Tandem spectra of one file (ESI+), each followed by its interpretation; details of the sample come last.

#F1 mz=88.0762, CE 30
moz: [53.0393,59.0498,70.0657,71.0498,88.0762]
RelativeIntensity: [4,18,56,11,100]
C4H10NO+; most likely C4H9NO as [M+H]+. No structure assigned. Estimated probability 0.86. It comes off at 14.0 min.
Assigned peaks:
53.0393 C4H5+
59.0498 C3H7O+
70.0657 C4H8N+
71.0498 C4H7O+
88.0762 C4H10NO+ precursor
Candidates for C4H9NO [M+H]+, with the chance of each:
3-aminobut-3-en-2-ol, C=C(N)C(C)O 0.12
1-aminobut-3-en-1-ol, C=CCC(N)O 0.04
2-methylazetidin-2-ol, CC1(O)CCN1 0.04
not listed 0.80

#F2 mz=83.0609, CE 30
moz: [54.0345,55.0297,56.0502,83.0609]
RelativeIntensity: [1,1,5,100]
Ion formula probably C4H7N2+. Class: Azoles. Estimated probability 0.83. It comes off at 14.1 min.
Assigned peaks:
54.0345 C3H4N+
55.0297 C2H3N2+
56.0502 C3H6N+
83.0609 C4H7N2+ precursor
Candidates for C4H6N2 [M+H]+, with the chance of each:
Fomepizole, Cc1cn[nH]c1 0.32
4-methylimidazole, Cc1cnc[nH]1 0.12
1-Methylimidazole, Cn1ccnc1 0.04
2-Methylimidazole, Cc1ncc[nH]1 0.04
not listed 0.48

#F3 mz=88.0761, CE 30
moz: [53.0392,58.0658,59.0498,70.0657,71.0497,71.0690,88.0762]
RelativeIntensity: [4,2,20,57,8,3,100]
C4H10NO+; most likely C4H9NO as [M+H]+. No structure assigned. Estimated probability 0.87. It comes off at 14.1 min.
Assigned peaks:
53.0392 C4H5+
58.0658 C3H8N+
59.0498 C3H7O+
70.0657 C4H8N+
71.0497 C4H7O+
88.0762 C4H10NO+ precursor
Candidates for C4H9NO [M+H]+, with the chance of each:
3-aminobut-3-en-2-ol, C=C(N)C(C)O 0.12
1-aminobut-3-en-1-ol, C=CCC(N)O 0.04
2-methylazetidin-2-ol, CC1(O)CCN1 0.04
not listed 0.80

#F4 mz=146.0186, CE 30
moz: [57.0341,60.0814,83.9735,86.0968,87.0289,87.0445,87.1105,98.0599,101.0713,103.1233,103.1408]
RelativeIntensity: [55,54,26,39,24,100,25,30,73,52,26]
No annotation. It comes off at 14.0 min.

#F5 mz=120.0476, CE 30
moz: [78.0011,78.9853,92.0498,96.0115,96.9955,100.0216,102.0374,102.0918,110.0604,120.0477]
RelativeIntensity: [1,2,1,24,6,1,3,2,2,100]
Losses from the precursor: H2O to 102.0374. It comes off at 14.0 min.

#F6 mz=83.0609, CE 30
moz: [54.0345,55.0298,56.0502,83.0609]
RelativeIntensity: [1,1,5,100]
Ion formula probably C4H7N2+. Class: Azoles. Estimated probability 0.83. It comes off at 14.0 min.
Assigned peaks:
54.0345 C3H4N+
55.0298 C2H3N2+
56.0502 C3H6N+
83.0609 C4H7N2+ precursor
Candidates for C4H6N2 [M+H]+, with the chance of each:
Fomepizole, Cc1cn[nH]c1 0.32
4-methylimidazole, Cc1cnc[nH]1 0.12
1-Methylimidazole, Cn1ccnc1 0.04
2-Methylimidazole, Cc1ncc[nH]1 0.04
not listed 0.48

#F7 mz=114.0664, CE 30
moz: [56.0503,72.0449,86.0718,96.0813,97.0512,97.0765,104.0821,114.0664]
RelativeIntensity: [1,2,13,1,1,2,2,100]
Tentatively Creatinine, CN1CC(=O)NC1=N or a related isomer (C4H7N3O, [M+H]+). Class: Carboxylic acids and derivatives. Estimated probability 0.53. It comes off at 14.0 min.
Assigned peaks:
56.0503 C3H6N+
72.0449 C3H6NO+
86.0718 C3H8N3+
114.0664 C4H8N3O+ precursor
Candidates, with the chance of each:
Creatinine, CN1CC(=O)NC1=N as [M+H]+ 0.38
Creatine, CN(CC(=O)O)C(=N)N as [M+H-H2O]+ 0.07
not listed 0.55

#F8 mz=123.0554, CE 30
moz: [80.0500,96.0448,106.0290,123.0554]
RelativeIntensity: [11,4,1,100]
[M+H]+ of C6H6N2O, probably Nicotinamide, NC(=O)c1cccnc1. Class: Pyridines and derivatives. Estimated probability 0.73. It comes off at 14.0 min.
Assigned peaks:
80.0500 C5H6N+
96.0448 C5H6NO+
106.0290 C6H4NO+
123.0554 C6H7N2O+ precursor
Candidates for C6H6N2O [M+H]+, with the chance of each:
Nicotinamide, NC(=O)c1cccnc1 0.73
not listed 0.27

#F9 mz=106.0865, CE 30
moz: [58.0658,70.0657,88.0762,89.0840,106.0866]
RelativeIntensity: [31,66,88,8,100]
[M+H]+ of C4H11NO2; best candidate, uncertain: Diethanolamine, OCCNCCO. Estimated probability 0.62. It comes off at 14.0 min.
Assigned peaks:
58.0658 C3H8N+
70.0657 C4H8N+
88.0762 C4H10NO+
106.0866 C4H12NO2+ precursor
Candidates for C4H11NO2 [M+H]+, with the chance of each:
Diethanolamine, OCCNCCO 0.62
not listed 0.38

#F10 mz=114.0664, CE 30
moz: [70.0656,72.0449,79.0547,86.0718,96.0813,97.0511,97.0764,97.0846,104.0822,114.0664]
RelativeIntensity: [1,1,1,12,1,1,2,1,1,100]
Tentatively Creatinine, CN1CC(=O)NC1=N or a related isomer (C4H7N3O, [M+H]+). Class: Carboxylic acids and derivatives. Estimated probability 0.53. It comes off at 14.1 min.
Assigned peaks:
72.0449 C3H6NO+
86.0718 C3H8N3+
114.0664 C4H8N3O+ precursor
Candidates, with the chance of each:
Creatinine, CN1CC(=O)NC1=N as [M+H]+ 0.38
Creatine, CN(CC(=O)O)C(=N)N as [M+H-H2O]+ 0.07
not listed 0.55

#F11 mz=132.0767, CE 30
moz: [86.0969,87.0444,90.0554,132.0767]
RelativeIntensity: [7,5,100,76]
[M+H]+ of C4H9N3O2, probably Creatine, CN(CC(=O)O)C(=N)N. Class: Carboxylic acids and derivatives. Estimated probability 0.87. It comes off at 14.0 min.
Assigned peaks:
90.0554 C3H8NO2+
132.0767 C4H10N3O2+ precursor
Candidates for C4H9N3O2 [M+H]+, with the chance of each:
Creatine, CN(CC(=O)O)C(=N)N 0.87
not listed 0.13

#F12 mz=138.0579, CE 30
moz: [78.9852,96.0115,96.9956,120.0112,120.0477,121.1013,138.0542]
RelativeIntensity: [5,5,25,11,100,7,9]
Losses from the precursor: H2O to 120.0477. Formula candidates: C4H12NO2S+, score 0.81. If right, neutral C4H11NO2S, [M+H]+. Under C4H12NO2S+: fragment formulas: 120.0477 C4H10NOS+, 96.0115 CH6NO2S+, 78.9852 CH3O2S+. It comes off at 14.0 min.

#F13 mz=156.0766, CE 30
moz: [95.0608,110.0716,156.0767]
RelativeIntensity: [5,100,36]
[M+H]+ of C6H9N3O2, probably histidine, NC(Cc1c[nH]cn1)C(=O)O. Class: Carboxylic acids and derivatives. Estimated probability 0.73. It comes off at 14.0 min.
Assigned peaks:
95.0608 C5H7N2+
110.0716 C5H8N3+ histidine immonium
156.0767 C6H10N3O2+ precursor
Candidates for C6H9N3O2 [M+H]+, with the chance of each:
histidine, NC(Cc1c[nH]cn1)C(=O)O 0.73
not listed 0.27

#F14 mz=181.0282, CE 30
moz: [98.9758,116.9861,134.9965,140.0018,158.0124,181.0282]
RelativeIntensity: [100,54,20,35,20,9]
Reads as calcium adduct ion (CaC6H9N2O2+). Estimated probability 0.89. It comes off at 14.0 min.

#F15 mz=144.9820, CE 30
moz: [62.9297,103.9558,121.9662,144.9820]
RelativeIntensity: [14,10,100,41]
Reads as inorganic or metal-containing ion. Estimated probability 0.80. It comes off at 14.0 min.

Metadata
Source: Mus musculus
Instrument: Thermo Q Exactive HF-X Orbitrap
Genotype: hepatic Pptc7 knockout
Method: HILIC positive mode
Material: Liver
Extract: acetonitrile/methanol/water 4/4/2
Treatment: fasting 18 h
Title: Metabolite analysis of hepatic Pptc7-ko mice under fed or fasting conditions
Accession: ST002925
